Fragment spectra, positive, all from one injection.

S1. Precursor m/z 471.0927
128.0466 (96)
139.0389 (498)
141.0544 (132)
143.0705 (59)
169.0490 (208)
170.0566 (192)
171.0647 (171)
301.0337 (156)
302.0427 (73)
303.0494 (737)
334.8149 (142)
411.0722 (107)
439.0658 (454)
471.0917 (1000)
Ion C23H19O11+, likely [M+H]+ of C23H18O11; structure open. Eluted at 4.8 min.
Peak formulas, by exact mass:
  471.0917 = precursor
  439.0658 = C22H15O10+
  411.0722 = C21H15O9+
  303.0494 = C15H11O7+
  301.0337 = C15H9O7+
  171.0647 = C8H11O4+
  170.0566 = C8H10O4+•
  169.0490 = C8H9O4+
  143.0705 = C7H11O3+
  141.0544 = C7H9O3+
  139.0389 = C7H7O3+

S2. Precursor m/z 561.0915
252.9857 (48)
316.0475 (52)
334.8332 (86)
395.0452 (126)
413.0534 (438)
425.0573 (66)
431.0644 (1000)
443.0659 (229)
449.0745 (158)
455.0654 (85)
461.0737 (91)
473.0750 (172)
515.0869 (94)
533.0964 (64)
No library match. Ranked ion formulas (unconfirmed): C22H25O15S+ (score 0.13, explains 91%). Eluted at 4.6 min.

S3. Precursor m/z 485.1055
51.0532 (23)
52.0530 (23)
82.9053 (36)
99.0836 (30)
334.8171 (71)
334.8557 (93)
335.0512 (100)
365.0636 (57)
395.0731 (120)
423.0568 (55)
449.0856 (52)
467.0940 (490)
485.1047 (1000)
Likely Isoscoparin, COc1cc(-c2cc(=O)c3c(O)c(C4OC(CO)C(O)C(O)C4O)c(O)cc3o2)ccc1O or a close isomer (C22H22O11, [M+Na]+). Eluted at 4.2 min.
Ranked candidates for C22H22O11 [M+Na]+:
  Isoscoparin, COc1cc(-c2cc(=O)c3c(O)c(C4OC(CO)C(O)C(O)C4O)c(O)cc3o2)ccc1O 9%
  Swertiajaponin, COc1cc2oc(-c3ccc(O)c(O)c3)cc(=O)c2c(O)c1C1OC(CO)C(O)C(O)C1O 4%
  not listed 87%
Peak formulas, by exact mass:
  485.1047 = precursor
  467.0940 = C22H20NaO10+
  395.0731 = C19H16NaO8+
  365.0636 = C18H14NaO7+
  335.0512 = C17H12NaO6+

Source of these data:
Organism or sample type: Iris sibirica
MS platform: Orbitrap Fusion
Study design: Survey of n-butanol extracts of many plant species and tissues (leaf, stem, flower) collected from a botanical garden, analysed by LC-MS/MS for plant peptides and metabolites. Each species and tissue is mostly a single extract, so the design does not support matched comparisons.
Material: stem
Setting: botanical garden, adult live plants
Study: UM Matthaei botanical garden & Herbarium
